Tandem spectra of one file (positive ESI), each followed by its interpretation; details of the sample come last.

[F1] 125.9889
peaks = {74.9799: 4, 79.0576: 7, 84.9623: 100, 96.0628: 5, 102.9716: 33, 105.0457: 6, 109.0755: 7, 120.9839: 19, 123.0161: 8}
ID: Likely inorganic or metal-containing ion. It comes off at 1.0 min.

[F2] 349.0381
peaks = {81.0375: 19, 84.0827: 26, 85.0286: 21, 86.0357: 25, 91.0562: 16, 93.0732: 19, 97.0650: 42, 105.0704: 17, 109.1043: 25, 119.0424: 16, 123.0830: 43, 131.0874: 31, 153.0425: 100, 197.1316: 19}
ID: Fragments with one fitting formula: 105.0704 C8H9+, 85.0286 C4H5O2+. Formula: undetermined. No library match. It comes off at 2.5 min.

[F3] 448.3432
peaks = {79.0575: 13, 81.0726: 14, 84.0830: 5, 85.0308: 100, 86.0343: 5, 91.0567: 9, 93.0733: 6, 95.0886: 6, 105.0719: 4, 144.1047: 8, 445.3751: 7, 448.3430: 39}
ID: Tentative composition C25H47NNaO4+. This ion alone may not settle the call. Some main peaks are unassigned, so the spectrum may be mixed. It comes off at 3.0 min.

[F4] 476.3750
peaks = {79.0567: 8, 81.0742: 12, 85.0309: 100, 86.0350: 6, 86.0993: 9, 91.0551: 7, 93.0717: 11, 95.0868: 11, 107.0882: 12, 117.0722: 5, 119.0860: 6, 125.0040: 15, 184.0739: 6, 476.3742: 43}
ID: Assigned ions: 119.0860 C9H11+, 95.0868 C7H11+, 91.0551 C7H7+. The ion is C29H50NO4+. Some main peaks are unassigned, so the spectrum may be mixed. It comes off at 3.3 min.

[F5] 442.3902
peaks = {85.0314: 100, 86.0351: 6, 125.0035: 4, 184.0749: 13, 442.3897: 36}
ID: Tentative composition C26H52NO4+. Some main peaks are unassigned, so the spectrum may be mixed. It comes off at 3.7 min.

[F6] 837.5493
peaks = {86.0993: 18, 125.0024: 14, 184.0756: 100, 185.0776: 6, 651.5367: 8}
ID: Likely the lipid PS 40:6 (C46H78NO10P, [M+H]+). The selected precursor is its M+1 isotope peak. It comes off at 8.7 min.

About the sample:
Species: Mus musculus
MS platform: maXis
Material: heart tissue
Health: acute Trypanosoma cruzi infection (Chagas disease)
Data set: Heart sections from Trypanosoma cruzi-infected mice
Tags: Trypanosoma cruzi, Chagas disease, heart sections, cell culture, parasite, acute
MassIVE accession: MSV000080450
